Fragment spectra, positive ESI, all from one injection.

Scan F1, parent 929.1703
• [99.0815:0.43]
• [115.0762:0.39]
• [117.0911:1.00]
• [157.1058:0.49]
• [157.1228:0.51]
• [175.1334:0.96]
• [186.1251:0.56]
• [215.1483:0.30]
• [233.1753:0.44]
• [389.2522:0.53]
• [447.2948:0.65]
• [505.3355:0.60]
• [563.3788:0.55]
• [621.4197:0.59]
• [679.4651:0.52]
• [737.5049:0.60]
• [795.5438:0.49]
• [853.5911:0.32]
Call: Formula: undetermined. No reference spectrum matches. Retention time: 10.8 min.

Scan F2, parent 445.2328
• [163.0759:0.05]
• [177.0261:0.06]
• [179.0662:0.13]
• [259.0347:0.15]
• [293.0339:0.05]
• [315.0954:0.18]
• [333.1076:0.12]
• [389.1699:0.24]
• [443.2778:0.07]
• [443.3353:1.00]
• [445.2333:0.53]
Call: Ion formula probably C20H39NaO7P+. Retention time: 11.0 min.

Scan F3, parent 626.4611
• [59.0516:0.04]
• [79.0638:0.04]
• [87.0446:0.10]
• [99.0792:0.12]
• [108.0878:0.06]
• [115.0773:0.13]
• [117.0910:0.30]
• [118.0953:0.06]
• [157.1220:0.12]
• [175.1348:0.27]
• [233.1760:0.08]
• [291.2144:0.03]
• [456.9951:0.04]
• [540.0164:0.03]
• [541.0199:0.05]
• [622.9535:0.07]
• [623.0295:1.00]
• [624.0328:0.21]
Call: Small ions: 115.0773 C6H11O2+, 87.0446 C4H7O2+. Formula: undetermined. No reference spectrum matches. Retention time: 11.0 min.

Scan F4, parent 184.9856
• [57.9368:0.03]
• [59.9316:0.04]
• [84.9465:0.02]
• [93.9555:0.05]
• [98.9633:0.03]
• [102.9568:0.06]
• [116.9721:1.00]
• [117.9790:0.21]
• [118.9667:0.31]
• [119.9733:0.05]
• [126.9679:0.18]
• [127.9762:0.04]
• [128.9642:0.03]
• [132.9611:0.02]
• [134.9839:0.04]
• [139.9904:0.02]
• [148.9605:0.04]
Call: Reads as inorganic or metal-containing ion. Estimated probability 0.80. Retention time: 11.2 min.

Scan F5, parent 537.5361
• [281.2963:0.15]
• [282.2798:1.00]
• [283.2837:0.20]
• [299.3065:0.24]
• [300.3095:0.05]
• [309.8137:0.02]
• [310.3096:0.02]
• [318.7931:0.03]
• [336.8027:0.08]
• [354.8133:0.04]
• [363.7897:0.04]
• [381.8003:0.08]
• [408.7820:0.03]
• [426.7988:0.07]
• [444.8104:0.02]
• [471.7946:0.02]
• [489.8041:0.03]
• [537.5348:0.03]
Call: [M+H]+ of C34H68N2O2; a weak lead is N-[2-(hexadecanoylamino)ethyl]hexadecanamide, CCCCCCCCCCCCCCCC(=O)NCCNC(=O)CCCCCCCCCCCCCCC or something close to it. Likely class: Fatty Acyls. Estimated probability 0.66. Retention time: 11.3 min.
Peak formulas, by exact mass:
  537.5348 precursor
  299.3065 C18H39N2O+
  282.2798 C18H36NO+
  281.2963 C18H37N2+
Ranked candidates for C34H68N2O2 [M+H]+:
  N-[2-(hexadecanoylamino)ethyl]hexadecanamide, CCCCCCCCCCCCCCCC(=O)NCCNC(=O)CCCCCCCCCCCCCCC 0.66
  none of these 0.34

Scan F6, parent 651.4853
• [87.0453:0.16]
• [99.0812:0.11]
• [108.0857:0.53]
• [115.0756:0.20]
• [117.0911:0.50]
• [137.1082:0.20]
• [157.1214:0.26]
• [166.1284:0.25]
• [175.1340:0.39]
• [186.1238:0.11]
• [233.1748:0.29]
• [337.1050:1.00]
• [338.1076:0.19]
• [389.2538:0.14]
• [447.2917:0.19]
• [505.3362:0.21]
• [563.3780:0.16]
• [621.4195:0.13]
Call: Small ions: 137.1082 C8H13N2+, 87.0453 C4H7O2+. Formula: undetermined. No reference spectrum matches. Retention time: 11.3 min.

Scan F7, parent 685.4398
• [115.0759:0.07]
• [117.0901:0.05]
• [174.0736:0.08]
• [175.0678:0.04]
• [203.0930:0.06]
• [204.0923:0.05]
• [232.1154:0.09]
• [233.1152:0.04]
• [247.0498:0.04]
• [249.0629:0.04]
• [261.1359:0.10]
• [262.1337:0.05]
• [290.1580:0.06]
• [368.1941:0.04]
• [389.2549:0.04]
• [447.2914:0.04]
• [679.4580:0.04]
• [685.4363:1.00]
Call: Ion formula probably C42H63NaO4P+. This ion alone may not settle the call. Retention time: 11.3 min.

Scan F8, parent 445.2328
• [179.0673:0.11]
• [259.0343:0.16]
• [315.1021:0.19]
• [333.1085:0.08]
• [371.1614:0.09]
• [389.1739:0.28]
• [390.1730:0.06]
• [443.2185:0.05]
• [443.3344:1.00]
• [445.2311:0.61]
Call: Ion formula probably C20H39NaO7P+. Retention time: 11.6 min.

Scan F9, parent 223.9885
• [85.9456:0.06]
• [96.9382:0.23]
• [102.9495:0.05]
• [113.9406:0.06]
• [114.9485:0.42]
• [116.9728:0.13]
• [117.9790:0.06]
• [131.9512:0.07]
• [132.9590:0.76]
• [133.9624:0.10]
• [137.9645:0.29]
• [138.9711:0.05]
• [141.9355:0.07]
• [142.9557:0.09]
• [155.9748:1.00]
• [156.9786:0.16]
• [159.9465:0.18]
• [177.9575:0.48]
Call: Reads as inorganic or metal-containing ion. Estimated probability 0.80. Retention time: 12.1 min.

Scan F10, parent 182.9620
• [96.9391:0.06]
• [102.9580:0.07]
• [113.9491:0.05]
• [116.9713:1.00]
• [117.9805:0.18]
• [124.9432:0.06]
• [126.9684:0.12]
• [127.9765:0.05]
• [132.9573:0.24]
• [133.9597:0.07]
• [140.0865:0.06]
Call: Reads as inorganic or metal-containing ion. Estimated probability 0.80. Retention time: 12.2 min.

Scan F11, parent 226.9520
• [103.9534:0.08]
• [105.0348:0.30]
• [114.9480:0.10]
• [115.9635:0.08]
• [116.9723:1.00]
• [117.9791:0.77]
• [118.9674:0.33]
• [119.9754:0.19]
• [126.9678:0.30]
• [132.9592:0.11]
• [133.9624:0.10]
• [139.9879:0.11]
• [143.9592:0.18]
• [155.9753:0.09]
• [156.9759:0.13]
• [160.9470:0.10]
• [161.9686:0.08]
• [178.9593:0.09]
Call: Reads as inorganic or metal-containing ion. Estimated probability 0.80. Retention time: 12.2 min.

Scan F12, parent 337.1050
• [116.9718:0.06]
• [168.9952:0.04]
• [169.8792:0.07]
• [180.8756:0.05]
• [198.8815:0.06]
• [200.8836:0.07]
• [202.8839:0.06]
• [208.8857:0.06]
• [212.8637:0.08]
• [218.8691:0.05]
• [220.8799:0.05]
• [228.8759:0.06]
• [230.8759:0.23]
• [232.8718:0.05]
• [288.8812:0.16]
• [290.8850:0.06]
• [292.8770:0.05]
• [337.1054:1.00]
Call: Ion formula probably C18H18NaO5+. This scan alone may not settle the call. Retention time: 12.2 min.

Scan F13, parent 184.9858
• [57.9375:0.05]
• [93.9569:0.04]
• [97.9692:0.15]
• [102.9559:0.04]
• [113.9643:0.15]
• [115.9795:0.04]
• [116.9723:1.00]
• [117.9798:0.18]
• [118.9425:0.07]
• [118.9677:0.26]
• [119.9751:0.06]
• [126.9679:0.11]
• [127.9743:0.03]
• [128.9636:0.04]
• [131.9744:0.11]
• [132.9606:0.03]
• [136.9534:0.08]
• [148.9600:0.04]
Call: Reads as inorganic or metal-containing ion. Estimated probability 0.80. Retention time: 12.2 min.

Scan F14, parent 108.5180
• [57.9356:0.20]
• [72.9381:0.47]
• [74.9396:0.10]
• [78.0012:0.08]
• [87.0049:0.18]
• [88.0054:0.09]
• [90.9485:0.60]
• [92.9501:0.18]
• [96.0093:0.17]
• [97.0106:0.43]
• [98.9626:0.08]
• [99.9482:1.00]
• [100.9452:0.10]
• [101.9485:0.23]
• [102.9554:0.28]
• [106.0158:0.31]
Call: Reads as inorganic or metal-containing ion. This scan alone may not settle the call. Estimated probability 0.78. Retention time: 12.2 min.

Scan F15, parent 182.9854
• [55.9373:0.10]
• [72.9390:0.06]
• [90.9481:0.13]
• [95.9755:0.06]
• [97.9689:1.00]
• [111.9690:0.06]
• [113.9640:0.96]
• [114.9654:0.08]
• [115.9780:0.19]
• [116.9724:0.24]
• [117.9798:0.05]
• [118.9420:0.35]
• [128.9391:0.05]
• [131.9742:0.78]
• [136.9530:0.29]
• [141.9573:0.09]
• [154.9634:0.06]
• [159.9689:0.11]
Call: Reads as inorganic or metal-containing ion. Estimated probability 0.80. Retention time: 12.5 min.

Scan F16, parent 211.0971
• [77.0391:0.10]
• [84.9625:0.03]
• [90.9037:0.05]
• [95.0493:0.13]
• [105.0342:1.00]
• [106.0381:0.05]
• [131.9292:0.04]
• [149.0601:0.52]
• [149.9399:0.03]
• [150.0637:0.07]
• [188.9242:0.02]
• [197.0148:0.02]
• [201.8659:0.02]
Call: Likely 2-(2-Hydroxyethoxy)ethyl benzoate, O=C(OCCOCCO)c1ccccc1 (C11H14O4, [M+H]+). Likely class: Benzene and substituted derivatives. Estimated probability 0.74. Retention time: 12.5 min.
Peak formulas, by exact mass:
  149.0601 C9H9O2+ (piece *CCOC(=O)c1ccccc1)
  105.0342 C7H5O+ benzoyl
  95.0493 C6H7O+
  77.0391 C6H5+ phenyl
Ranked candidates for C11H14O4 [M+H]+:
  2-(2-Hydroxyethoxy)ethyl benzoate, O=C(OCCOCCO)c1ccccc1 0.74
  none of these 0.26

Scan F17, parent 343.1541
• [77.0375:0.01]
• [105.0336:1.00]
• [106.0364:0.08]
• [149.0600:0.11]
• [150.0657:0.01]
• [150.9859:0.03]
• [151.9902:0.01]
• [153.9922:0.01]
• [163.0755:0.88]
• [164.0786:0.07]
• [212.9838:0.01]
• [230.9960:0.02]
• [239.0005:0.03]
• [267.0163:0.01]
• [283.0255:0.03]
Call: Tentatively Di(propylene glycol) dibenzoate, CC(COCC(C)OC(=O)c1ccccc1)OC(=O)c1ccccc1 (C20H22O5, [M+H]+). Estimated probability 0.60. Retention time: 12.5 min.
Peak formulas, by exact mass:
  163.0755 C10H11O2+
  149.0600 C9H9O2+
  105.0336 C7H5O+
Ranked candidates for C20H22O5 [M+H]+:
  Di(propylene glycol) dibenzoate, CC(COCC(C)OC(=O)c1ccccc1)OC(=O)c1ccccc1 0.60
  2-(2-benzoyloxypropoxy)propyl benzoate, CC(COC(=O)c1ccccc1)OCC(C)OC(=O)c1ccccc1 0.11
  3-(3-benzoyloxypropoxy)propyl benzoate, O=C(OCCCOCCCOC(=O)c1ccccc1)c1ccccc1 0.10
  2-(1-benzoyloxypropan-2-yloxy)propyl benzoate, CC(COC(=O)c1ccccc1)OC(C)COC(=O)c1ccccc1 0.09
  none of these 0.10

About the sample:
Sample origin: Homo sapiens
MS platform: maXis
Preparation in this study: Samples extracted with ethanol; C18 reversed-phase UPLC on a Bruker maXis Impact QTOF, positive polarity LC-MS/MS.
Material: oral cavity swab
Method: C18 RP-UPLC maXis Impact positive mode
Clinical group: healthy late preterm infant
